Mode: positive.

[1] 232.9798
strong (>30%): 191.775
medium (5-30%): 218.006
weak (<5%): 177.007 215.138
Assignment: Reads as inorganic or metal-containing ion. This scan alone may not settle the call. RT = 29.6 min Energy setting: 35.

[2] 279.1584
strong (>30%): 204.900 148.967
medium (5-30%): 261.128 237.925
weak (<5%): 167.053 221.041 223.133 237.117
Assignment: Best ion formula, uncertain: C16H23O4+. The call may need more than this one scan. Much of the strong signal is not assigned to this ion. RT = 30.0 min Energy setting: 35.

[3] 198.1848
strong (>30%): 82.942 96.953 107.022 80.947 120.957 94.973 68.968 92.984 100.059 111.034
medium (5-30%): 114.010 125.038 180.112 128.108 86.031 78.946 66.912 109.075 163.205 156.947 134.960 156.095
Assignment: Unassigned. RT = 29.7 min Energy setting: 35.

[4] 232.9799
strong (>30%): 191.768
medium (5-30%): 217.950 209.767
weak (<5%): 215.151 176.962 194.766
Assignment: Reads as inorganic or metal-containing ion. RT = 29.7 min Energy setting: 35.

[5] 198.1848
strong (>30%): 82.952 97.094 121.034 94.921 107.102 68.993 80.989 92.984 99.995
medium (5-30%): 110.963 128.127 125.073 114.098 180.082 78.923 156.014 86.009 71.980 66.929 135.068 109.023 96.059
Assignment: Best ion formula, uncertain: C12H24NO+. Much of the strong signal is not assigned to this ion. RT = 29.6 min Energy setting: 35.

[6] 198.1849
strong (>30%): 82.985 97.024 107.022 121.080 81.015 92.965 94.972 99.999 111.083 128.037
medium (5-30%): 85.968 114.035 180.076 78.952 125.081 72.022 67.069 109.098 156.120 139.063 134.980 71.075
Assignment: Best ion formula, uncertain: C12H24NO+. Much of the strong signal is not assigned to this ion. RT = 30.0 min Energy setting: 35.

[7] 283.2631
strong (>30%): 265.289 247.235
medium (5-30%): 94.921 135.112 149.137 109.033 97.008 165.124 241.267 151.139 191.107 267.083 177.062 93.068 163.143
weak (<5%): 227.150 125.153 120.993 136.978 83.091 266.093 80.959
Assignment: Best ion formula, uncertain: C18H35O2+. Much of the strong signal is not assigned to this ion. RT = 30.1 min Energy setting: 35.

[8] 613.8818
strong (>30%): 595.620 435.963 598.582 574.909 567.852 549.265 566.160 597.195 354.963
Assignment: Reads as inorganic or metal-containing ion. The spectrum may be mixed. RT = 30.2 min Energy setting: 35.

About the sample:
Mass spectrometer: LTQ-FT (Thermo Fisher Scientific)
Run details: blank injection
Data set: LC-MS analysis of parsley
Accession: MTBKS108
